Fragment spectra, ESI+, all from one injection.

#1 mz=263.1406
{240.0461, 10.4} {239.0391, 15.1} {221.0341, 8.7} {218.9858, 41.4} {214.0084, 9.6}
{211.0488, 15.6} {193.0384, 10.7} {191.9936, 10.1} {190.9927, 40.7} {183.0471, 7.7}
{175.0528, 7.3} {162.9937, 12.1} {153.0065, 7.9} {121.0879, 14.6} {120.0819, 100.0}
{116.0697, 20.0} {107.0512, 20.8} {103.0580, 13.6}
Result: Tentative composition C11H23N2O3S+. This spectrum alone may not be enough to confirm it. Retention time: 101 s.

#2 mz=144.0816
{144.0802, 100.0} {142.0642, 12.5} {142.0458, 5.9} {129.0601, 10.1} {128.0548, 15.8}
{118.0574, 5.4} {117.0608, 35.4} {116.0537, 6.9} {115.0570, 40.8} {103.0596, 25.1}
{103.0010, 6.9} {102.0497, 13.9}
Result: Tentative composition C10H10N+. Possibly formed in the source. Retention time: 153 s.

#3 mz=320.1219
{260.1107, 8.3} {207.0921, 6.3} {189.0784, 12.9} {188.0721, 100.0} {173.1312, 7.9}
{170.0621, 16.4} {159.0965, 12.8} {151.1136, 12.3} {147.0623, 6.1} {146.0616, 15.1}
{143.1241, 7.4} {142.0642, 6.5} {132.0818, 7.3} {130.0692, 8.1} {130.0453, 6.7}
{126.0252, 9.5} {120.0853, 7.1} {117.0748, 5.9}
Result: Tentative composition C15H18N3O5+. (p = 0.63). Retention time: 172 s.
Chance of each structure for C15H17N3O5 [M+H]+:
- O=C(CCC(=O)NC(Cc1c[nH]c2ccccc12)C(=O)O)NO (0.15)
- aspartyltryptophan, NC(CC(=O)O)C(=O)NC(Cc1c[nH]c2ccccc12)C(=O)O (0.07)
- NC(CC(=O)NC(Cc1c[nH]c2ccccc12)C(=O)O)C(=O)O (0.04)
- not listed (0.74)
Peak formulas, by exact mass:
- 132.0818 C9H10N+ (loss of C6H8N2O5)
- 142.0642 C10H8N+ (loss of C5H10N2O5)
- 146.0616 C9H8NO+ (loss of C6H10N2O4)
- 151.1136 C10H15O+ (loss of C5H3N3O4)
- 170.0621 C11H8NO+ (loss of C4H10N2O4)
- 188.0721 C11H10NO2+ (loss of C4H8N2O3)
- 207.0921 C14H11N2+ (loss of CH7NO5)

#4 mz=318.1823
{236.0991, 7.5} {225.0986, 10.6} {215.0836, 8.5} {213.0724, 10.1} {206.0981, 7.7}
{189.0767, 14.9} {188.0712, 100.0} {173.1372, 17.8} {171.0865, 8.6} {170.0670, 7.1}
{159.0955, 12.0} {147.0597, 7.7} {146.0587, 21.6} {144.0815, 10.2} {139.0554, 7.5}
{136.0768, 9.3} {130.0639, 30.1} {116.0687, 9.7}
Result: Tentative composition C17H24N3O3+. (p = 0.59). Retention time: 175 s.
Chance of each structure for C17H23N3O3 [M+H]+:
- 2-(6-aminohexanoylamino)-3-(1H-indol-3-yl)propanoic acid, NCCCCCC(=O)NC(Cc1c[nH]c2ccccc12)C(=O)O (in silico) (0.12)
- not listed (0.88)
Peak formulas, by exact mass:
- 136.0768 C8H10NO+ (loss of C9H14N2O2)
- 139.0554 C11H7+ (loss of C6H17N3O3)
- 144.0815 C10H10N+ (loss of C7H14N2O3)
- 188.0712 C11H10NO2+ (loss of C6H14N2O)
- 206.0981 C15H12N+ (loss of C2H12N2O3)
- 215.0836 C12H11N2O2+ (loss of C5H13NO)

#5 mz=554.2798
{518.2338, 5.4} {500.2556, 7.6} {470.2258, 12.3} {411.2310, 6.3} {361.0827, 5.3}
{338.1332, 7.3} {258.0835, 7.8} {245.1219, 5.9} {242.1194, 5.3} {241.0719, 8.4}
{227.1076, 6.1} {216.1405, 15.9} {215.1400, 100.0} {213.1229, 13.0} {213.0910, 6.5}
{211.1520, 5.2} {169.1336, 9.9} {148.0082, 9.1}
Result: Tentative composition C26H45NNaO8S+. A better scan would help confirm this. (p = 0.69). Retention time: 185 s.
Peak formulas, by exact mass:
- 148.0082 C4H6NO3S+
- 215.1400 C13H20NaO+
- 241.0719 C11H13O6+
- 245.1219 C12H21O3S+
- 470.2258 C23H36NO7S+ (loss of C3H9NaO)

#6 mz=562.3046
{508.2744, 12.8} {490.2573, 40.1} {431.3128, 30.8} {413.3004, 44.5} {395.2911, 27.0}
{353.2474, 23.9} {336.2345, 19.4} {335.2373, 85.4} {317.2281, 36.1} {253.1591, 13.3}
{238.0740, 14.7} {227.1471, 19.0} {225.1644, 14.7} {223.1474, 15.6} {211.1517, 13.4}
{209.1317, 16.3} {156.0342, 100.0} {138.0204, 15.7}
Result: Tentative composition C27H48NO9S+. (p = 0.57). Retention time: 194 s.
Chance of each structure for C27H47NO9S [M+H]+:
- CC(CCC(=O)NC(CO)CS(=O)(=O)O)C1C(O)C(O)C2C3CC(O)C4CC(O)CCC4(C)C3CCC12C (0.09)
- CC(CCC(=O)NC(CO)CS(=O)(=O)O)C1CCC2C3C(O)C(O)C4CC(O)CCC4(C)C3CC(O)C12C (in silico) (0.06)
- CC(CCC(=O)NC(CO)CS(=O)(=O)O)C1C(O)CC2C3C(O)CC4CC(O)CCC4(C)C3CC(O)C21C (in silico) (0.03)
- not listed (0.82)
Peak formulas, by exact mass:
- 138.0204 C6H4NO3+
- 156.0342 C3H10NO4S+
- 209.1317 C16H17+
- 211.1517 C13H23S+
- 223.1474 C17H19+
- 225.1644 C17H21+
- 227.1471 C13H23OS+
- 253.1591 C18H21O+
- 335.2373 C24H31O+
- 353.2474 C24H33O2+
- 508.2744 C27H42NO6S+ (loss of 3 H2O)

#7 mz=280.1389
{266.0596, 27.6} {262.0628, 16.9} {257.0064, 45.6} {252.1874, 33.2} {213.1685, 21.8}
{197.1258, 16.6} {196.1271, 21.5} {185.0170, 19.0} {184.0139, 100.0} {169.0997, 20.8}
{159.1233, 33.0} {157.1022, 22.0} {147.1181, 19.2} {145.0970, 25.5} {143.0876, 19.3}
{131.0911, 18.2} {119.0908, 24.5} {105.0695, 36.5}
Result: By mass alone: 159.1233 C6H15N4O+, 157.1022 C12H13+, 147.1181 C11H15+, 145.0970 C6H13N2O2+. No confident formula. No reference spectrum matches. Retention time: 210 s.

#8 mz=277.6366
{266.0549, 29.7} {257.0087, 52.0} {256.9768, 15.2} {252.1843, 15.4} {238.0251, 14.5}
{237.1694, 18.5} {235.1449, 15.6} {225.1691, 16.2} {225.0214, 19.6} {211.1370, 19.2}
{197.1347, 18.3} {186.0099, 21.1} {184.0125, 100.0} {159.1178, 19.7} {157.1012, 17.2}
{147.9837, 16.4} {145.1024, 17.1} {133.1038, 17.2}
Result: No confident formula. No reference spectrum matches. Retention time: 210 s.

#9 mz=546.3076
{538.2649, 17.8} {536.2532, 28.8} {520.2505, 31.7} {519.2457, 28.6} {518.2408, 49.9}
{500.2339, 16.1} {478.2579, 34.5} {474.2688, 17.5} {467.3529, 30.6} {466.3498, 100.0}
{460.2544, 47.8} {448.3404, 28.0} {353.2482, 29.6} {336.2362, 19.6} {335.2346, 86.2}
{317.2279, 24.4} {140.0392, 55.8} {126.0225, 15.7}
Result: Tentative composition C27H48NO8S+. A better scan would help confirm this. Retention time: 211 s.

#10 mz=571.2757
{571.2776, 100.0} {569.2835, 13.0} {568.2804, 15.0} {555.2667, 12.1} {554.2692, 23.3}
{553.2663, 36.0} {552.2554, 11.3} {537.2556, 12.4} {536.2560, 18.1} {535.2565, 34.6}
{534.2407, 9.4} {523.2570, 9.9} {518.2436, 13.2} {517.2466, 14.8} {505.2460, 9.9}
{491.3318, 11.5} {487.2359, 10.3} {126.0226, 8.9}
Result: Losses from the precursor: H2O to 553.2663, 2 H2O to 535.2565, 3 H2O to 517.2466. Formula candidates: C33H36FN4O4+ (score 0.25, explains 77%); C30H37F2N4O5+ (score 0.10, explains 76%). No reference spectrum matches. Retention time: 212 s.

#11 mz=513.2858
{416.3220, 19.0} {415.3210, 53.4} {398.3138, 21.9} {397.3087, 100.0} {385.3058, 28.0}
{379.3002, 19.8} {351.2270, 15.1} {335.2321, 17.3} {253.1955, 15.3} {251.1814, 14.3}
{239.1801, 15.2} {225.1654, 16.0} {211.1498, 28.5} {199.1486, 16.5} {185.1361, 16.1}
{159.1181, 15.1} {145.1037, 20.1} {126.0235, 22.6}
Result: Ion formula C27H45O7S+; adduct and structure open. A better scan would help confirm this. (p = 0.91). Retention time: 213 s.
Chance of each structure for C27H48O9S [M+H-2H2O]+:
- 5beta-scymnol sulfate, CC(CCC(O)C(CO)COS(=O)(=O)O)C1CCC2C3C(O)CC4CC(O)CCC4(C)C3CC(O)C12C (0.32)
- not listed (0.68)
Peak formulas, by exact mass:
- 145.1037 C8H17S+
- 159.1181 C12H15+
- 185.1361 C11H21S+
- 199.1486 C15H19+
- 211.1498 C16H19+
- 225.1654 C17H21+
- 239.1801 C18H23+
- 251.1814 C19H23+
- 253.1955 C19H25+
- 415.3210 C27H43O3+ (loss of H2O4S)

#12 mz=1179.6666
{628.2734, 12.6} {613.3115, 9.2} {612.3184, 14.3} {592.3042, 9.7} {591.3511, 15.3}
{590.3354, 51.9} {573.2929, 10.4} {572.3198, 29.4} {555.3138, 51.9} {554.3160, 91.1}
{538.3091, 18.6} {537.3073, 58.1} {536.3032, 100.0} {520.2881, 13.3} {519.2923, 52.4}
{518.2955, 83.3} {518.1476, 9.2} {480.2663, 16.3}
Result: Tentative composition C58H103N2O18S2+. This ion alone may not settle the call. Much of the strong signal is not assigned to this ion. Retention time: 215 s.

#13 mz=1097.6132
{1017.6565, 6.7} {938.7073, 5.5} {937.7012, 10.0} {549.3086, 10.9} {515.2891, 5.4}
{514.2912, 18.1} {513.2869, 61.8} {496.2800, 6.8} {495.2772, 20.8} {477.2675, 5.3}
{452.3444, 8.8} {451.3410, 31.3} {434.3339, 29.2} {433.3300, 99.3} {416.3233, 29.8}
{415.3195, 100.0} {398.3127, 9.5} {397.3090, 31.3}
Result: Tentative composition C54H97O18S2+. (p = 0.69). Retention time: 219 s.
Peak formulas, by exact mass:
- 397.3090 C27H41O2+
- 415.3195 C27H43O3+
- 433.3300 C27H45O4+
- 1017.6565 C54H97O15S+ (loss of SO3)

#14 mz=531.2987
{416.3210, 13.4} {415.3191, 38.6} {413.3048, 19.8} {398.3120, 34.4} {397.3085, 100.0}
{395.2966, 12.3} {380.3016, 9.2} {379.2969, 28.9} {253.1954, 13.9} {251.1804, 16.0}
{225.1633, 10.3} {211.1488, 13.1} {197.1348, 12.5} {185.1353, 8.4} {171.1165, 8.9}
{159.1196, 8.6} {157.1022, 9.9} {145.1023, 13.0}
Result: Ion formula C27H47O8S+; adduct and structure open. Much of the strong signal is not assigned to this ion. Retention time: 221 s.

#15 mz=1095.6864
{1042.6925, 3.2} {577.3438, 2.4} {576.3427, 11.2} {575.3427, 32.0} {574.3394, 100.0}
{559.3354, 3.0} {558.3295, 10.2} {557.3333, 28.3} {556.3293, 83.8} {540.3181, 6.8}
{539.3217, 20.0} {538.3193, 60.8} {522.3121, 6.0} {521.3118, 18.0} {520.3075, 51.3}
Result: Tentative composition C58H96N4NaO14+. This ion alone may not settle the call. Much of the strong signal is not assigned to this ion. Retention time: 251 s.

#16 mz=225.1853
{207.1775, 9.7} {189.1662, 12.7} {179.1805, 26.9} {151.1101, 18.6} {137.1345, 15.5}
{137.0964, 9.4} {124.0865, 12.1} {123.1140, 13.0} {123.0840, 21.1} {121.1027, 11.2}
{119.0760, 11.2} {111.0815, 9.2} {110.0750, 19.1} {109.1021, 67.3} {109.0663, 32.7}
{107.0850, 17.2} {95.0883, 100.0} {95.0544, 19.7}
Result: Tentative composition C14H25O2+. A better scan would help confirm this. Much of the strong signal is not assigned to this ion. Retention time: 360 s.

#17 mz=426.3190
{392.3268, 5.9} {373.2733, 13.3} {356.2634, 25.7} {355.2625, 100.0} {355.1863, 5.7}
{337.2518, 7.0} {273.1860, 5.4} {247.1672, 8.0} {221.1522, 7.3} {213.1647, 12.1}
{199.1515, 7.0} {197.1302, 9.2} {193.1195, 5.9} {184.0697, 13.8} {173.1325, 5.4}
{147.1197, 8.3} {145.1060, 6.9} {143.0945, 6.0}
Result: [M+NH4]+ of C24H40O5; a weak lead is cholic acid, CC(CCC(=O)O)C1CCC2C3C(O)CC4CC(O)CCC4(C)C3CC(O)C12C or something close to it. (p = 0.70). Retention time: 375 s.
Chance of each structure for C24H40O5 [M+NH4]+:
- cholic acid, CC(CCC(=O)O)C1CCC2C3C(O)CC4CC(O)CCC4(C)C3CC(O)C12C (0.11)
- 1beta,3alpha,7alpha-Trihydroxy-5beta-cholan-24-oic Acid, CC(CCC(=O)O)C1CCC2C3C(O)CC4CC(O)CC(O)C4(C)C3CCC12C (0.04)
- not listed (0.85)
Peak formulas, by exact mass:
- 173.1325 C13H17+
- 213.1647 C16H21+
- 337.2518 C24H33O+ (loss of H11NO4)
- 355.2625 C24H35O2+ (loss of H9NO3)
- 373.2733 C24H37O3+ (loss of 2 H2O + NH3)

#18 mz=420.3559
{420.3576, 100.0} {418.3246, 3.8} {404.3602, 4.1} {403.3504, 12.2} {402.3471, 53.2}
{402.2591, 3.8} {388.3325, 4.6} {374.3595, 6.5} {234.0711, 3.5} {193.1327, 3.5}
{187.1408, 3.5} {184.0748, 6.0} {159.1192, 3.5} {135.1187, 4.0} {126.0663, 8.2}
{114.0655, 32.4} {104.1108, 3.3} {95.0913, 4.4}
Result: Losses from the precursor: H2O to 402.3471. Formula candidates: C25H46N3O2+ (score 0.57, explains 54%). If right, neutral C25H45N3O2, [M+H]+. Assuming C25H46N3O2+: main product ions: 402.3471 C25H44N3O+, 388.3325 C24H42N3O+, 193.1327 C11H17N2O+, 184.0748 C12H10NO+, 135.1187 C10H15+, 126.0663 C5H8N3O+, 114.0655 C4H8N3O+. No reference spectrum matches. Retention time: 382 s.

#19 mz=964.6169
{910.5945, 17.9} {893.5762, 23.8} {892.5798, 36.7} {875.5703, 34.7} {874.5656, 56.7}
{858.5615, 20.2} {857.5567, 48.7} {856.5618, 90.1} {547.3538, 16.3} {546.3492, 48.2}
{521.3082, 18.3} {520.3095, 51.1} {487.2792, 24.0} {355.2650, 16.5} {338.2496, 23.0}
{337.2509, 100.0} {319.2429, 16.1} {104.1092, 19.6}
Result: Losses from the precursor: 3 H2O to 910.5945. No confident formula. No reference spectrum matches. Retention time: 383 s.

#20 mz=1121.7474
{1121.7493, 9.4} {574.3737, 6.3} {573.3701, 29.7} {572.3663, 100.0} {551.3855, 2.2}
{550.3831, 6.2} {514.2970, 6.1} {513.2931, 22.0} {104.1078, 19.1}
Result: Ion formula C56H112N2NaO14P2+; adduct and structure open. This ion alone may not settle the call. Much of the strong signal is not assigned to this ion. Retention time: 390 s.

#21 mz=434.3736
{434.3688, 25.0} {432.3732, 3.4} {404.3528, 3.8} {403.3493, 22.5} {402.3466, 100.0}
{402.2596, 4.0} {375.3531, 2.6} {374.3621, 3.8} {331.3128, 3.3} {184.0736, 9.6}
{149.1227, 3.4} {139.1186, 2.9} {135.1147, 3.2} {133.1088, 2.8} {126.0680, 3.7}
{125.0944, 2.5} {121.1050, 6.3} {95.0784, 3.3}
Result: Formula candidates: C26H48N3O2+ (score 0.30, explains 56%). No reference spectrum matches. Retention time: 393 s.

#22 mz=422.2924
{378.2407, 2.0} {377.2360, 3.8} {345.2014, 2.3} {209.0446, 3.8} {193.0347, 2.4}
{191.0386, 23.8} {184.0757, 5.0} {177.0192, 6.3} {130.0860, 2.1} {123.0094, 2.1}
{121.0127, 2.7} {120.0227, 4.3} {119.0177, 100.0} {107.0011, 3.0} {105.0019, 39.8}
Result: Formula candidates: C21H44NO5S+ (score 0.46, explains 79%). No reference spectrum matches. Retention time: 397 s.

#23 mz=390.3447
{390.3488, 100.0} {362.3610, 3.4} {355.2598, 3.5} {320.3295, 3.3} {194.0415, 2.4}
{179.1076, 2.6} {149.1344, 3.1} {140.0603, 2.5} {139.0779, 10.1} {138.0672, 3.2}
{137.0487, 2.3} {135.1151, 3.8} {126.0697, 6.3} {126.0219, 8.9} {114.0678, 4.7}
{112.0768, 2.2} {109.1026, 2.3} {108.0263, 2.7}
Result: By mass alone: 149.1344 C11H17+, 109.1026 C8H13+. No confident formula. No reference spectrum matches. Retention time: 403 s.

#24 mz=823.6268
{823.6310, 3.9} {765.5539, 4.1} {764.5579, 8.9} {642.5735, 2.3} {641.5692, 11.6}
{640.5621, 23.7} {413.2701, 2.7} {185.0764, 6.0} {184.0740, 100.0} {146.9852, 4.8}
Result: Likely formula C47H87N2O7P ([M+H]+, ion C47H88N2O7P+). (p = 0.73). Retention time: 491 s.
Peak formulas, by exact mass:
- 146.9852 C4H4O4P+
- 184.0740 C5H15NO4P+
- 764.5579 C44H79NO7P+ (loss of C3H9N)
- 765.5539 C43H78N2O7P+ (loss of C4H10)
- 823.6310 precursor

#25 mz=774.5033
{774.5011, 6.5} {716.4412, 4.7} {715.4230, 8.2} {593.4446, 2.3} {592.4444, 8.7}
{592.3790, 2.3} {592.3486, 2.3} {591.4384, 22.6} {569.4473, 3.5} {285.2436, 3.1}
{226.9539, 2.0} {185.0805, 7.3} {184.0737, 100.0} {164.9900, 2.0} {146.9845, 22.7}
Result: Ion formula C42H74NNaO8P+; adduct and structure open. A better scan would help confirm this. (p = 0.94). Retention time: 505 s.
Peak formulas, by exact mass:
- 146.9845 C4H4O4P+
- 774.5011 precursor

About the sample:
Source given for the study: animalia
Acquired on: maXis
Preparation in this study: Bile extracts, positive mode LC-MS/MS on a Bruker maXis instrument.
Material: bile
Method: positive mode LC-MS/MS, maXis
Project: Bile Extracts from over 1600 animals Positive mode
